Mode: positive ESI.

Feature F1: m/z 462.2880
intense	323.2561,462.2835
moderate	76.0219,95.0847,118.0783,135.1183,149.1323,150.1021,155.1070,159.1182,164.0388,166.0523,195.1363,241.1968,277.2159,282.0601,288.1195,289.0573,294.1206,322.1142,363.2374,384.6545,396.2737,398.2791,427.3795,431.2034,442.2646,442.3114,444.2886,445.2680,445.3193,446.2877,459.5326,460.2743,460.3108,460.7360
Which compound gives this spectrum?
Fragments with one fitting formula: 155.1070 C9H15O2+, 150.1021 C8H12N3+, 149.1323 C11H17+. RT 366 s.

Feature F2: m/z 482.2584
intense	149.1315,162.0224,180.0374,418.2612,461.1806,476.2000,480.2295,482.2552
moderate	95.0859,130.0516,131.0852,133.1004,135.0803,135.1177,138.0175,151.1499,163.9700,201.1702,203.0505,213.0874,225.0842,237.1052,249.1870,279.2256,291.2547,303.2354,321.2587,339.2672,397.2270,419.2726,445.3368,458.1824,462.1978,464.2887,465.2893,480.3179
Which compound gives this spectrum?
Fragments with one fitting formula: 135.0803 C9H11O+, 131.0852 C10H11+, 95.0859 C7H11+. RT 370 s.

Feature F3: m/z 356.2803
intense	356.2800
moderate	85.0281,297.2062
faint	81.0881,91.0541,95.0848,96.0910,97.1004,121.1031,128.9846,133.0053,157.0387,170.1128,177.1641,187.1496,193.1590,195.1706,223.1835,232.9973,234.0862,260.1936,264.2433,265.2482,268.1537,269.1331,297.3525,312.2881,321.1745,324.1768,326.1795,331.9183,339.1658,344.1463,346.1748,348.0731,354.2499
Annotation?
Best ion formula, uncertain: C20H38NO4+. Likely class: Fatty Acyls. Confidence 0.89. RT 365 s.
Annotated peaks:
- m/z 85.0281 C4H5O2+
- m/z 91.0541 C7H7+
- m/z 95.0848 C7H11+
- m/z 97.1004 C7H13+
- m/z 177.1641 C13H21+ (loss of C7H17NO4)
- m/z 193.1590 C13H21O+ (loss of C7H17NO3)
- m/z 297.2062 C17H29O4+ (loss of C3H9N)
- m/z 356.2800 precursor

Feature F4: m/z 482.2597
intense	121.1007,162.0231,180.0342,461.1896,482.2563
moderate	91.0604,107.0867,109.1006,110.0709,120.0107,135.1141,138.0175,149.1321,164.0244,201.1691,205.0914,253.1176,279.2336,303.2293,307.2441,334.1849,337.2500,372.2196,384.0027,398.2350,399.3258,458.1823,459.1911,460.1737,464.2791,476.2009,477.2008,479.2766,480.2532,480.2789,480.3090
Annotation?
Fragments with one fitting formula: 149.1321 C11H17+, 121.1007 C9H13+, 110.0709 C5H8N3+. Possible markers: 110.0709 (histidine immonium). RT 369 s.

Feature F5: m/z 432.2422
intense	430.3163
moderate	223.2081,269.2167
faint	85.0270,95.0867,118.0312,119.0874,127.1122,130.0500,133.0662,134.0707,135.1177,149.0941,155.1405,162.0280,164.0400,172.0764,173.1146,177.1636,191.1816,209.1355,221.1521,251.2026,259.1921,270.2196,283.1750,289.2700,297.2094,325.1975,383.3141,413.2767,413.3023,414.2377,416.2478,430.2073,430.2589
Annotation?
Ion formula C21H38NO6S+; adduct and structure open. This scan alone may not settle the call. Much of the strong signal is not assigned to this ion. RT 364 s.

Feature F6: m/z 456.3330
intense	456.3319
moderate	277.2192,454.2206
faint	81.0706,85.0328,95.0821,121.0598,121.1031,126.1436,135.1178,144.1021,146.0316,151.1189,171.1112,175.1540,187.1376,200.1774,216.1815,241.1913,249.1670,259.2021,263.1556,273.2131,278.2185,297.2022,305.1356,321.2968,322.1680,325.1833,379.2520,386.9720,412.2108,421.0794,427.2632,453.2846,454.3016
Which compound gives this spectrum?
Best ion formula, uncertain: C25H46NO6+. This scan alone may not settle the call. RT 364 s.

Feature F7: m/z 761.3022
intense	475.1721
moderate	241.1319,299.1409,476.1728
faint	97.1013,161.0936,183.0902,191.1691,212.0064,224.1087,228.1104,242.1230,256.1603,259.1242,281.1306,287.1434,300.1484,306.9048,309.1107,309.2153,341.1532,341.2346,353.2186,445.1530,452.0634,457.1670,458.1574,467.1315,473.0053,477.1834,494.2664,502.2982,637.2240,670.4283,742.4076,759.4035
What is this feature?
[M+H]+ of C39H44N4O12; a weak lead is C=CC1=C(C)C(=Cc2[nH]c(Cc3[nH]c(C=C4NC(=O)C(C)=C4C=C)c(C)c3CCC(=O)O)c(CCC(=O)OC3C(O)OC(C(=O)O)C(O)C3O)c2C)NC1=O or something close to it. Likely class: Tetrapyrroles and derivatives. Confidence 0.52. RT 368 s.
Possible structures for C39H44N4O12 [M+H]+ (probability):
- 0.22 Bilirubin glucuronide, C=CC1=C(C)C(=Cc2[nH]c(Cc3[nH]c(C=C4NC(=O)C(C)=C4C=C)c(C)c3CCC(=O)O)c(CCC(=O)OC3OC(C(=O)O)C(O)C(O)C3O)c2C)NC1=O
- 0.13 mono(glucosyluronic acid)bilirubin, C=CC1=C(C)C(=Cc2[nH]c(Cc3[nH]c(C=C4NC(=O)C(C)=C4C=C)c(C)c3CCC(=O)OC3OC(C(=O)O)C(O)C(O)C3O)c(CCC(=O)O)c2C)NC1=O
- 0.12 C=CC1=C(C)C(=Cc2[nH]c(Cc3[nH]c(C=C4NC(=O)C(C)=C4C=C)c(C)c3CCC(=O)O)c(CCC(=O)OC3C(O)OC(C(=O)O)C(O)C3O)c2C)NC1=O
- 0.04 C=CC1=C(C)C(=Cc2[nH]c(Cc3[nH]c(C=C4NC(=O)C(C)=C4C=C)c(C)c3CCC(=O)OC3C(O)C(O)OC(C(=O)O)C3O)c(CCC(=O)O)c2C)NC1=O
- 0.03 C=CC1=C(C)C(=Cc2[nH]c(Cc3[nH]c(C=C4NC(=O)C(C)=C4C=C)c(C)c3CCC(=O)O)c(CCC(=O)OC3C(O)C(O)OC(C(=O)O)C3O)c2C)NC1=O
- 0.46 other
Annotated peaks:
- m/z 241.1319 C12H19NO4+•
- m/z 259.1242 C6H19N4O7+
- m/z 287.1434 C21H19O+
- m/z 299.1409 C20H17N3+•
- m/z 341.1532 C24H21O2+
- m/z 475.1721 C23H27N2O9+
- m/z 477.1834 C18H29N4O11+

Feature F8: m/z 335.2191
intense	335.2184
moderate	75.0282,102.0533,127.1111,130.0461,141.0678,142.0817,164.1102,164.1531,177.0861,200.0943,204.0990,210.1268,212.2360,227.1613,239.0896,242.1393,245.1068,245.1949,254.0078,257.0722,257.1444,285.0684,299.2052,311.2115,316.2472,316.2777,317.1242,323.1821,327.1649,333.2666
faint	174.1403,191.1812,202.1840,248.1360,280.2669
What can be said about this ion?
Best ion formula, uncertain: C18H32NaO4+. This scan alone may not settle the call. Much of the strong signal is not assigned to this ion. RT 367 s.

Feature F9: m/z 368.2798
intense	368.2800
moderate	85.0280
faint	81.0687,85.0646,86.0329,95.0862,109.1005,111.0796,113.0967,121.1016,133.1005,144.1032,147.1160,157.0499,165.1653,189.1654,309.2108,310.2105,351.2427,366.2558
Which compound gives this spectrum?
Ion formula C21H38NO4+; adduct and structure open. This scan alone may not settle the call. Confidence 0.97. RT 366 s.
Annotated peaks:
- m/z 85.0280 C4H5O2+
- m/z 85.0646 C5H9O+
- m/z 95.0862 C7H11+
- m/z 109.1005 C8H13+
- m/z 121.1016 C9H13+
- m/z 147.1160 C11H15+
- m/z 157.0499 C7H9O4+
- m/z 368.2800 precursor

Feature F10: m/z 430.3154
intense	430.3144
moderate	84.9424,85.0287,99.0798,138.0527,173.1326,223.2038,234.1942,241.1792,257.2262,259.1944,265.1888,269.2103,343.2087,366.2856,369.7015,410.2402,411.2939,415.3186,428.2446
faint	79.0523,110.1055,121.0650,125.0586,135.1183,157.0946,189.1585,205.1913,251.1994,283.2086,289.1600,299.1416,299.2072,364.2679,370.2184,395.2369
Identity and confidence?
Fragments with one fitting formula: 173.1326 C13H17+, 121.0650 C8H9O+, 85.0287 C4H5O2+. RT 367 s.

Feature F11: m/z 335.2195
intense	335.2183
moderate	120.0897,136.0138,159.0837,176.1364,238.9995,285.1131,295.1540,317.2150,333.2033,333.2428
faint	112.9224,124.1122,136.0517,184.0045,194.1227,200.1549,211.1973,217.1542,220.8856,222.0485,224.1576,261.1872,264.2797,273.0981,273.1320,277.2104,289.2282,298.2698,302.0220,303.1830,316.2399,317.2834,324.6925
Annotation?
Best ion formula, uncertain: C18H32NaO4+. This scan alone may not settle the call. RT 370 s.

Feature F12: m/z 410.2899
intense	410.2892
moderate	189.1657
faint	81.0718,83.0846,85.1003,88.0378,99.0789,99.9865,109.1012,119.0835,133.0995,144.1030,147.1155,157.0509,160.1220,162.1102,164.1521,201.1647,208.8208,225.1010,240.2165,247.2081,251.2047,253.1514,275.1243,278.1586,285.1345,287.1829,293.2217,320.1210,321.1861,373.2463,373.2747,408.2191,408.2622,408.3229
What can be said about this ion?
Ion formula C23H40NO5+; adduct and structure open. This scan alone may not settle the call. RT 364 s.

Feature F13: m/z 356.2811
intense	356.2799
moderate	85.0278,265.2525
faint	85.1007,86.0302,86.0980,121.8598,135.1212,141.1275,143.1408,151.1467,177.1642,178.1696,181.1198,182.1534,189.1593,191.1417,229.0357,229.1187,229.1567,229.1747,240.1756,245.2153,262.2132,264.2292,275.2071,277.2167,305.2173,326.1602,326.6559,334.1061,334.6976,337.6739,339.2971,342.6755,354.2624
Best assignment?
Best ion formula, uncertain: C20H38NO4+. This scan alone may not settle the call. RT 366 s.

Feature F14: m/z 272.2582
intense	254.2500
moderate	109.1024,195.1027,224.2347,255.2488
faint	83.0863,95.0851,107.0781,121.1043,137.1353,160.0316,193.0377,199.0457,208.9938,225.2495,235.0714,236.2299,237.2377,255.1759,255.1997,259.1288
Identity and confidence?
Best ion formula, uncertain: C16H34NO2+. RT 365 s.

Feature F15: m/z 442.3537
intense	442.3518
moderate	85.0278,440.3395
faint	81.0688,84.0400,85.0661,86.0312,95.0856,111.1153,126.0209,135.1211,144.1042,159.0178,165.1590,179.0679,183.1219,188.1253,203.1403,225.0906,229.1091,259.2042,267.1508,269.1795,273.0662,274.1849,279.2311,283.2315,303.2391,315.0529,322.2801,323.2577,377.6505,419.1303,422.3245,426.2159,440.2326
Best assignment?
Best ion formula, uncertain: C25H48NO5+. This scan alone may not settle the call. RT 365 s.

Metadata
Source: Mus musculus
Acquired on: maXis
Method: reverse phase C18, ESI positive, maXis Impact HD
Health: NASH, obesity, ABX
Antibiotics: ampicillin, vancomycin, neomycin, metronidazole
Extract: ethanol-water (9:1)
Material: feces
Treatment: high-fat diet
Time: 6 months
Strain: C57Bl/6
Study: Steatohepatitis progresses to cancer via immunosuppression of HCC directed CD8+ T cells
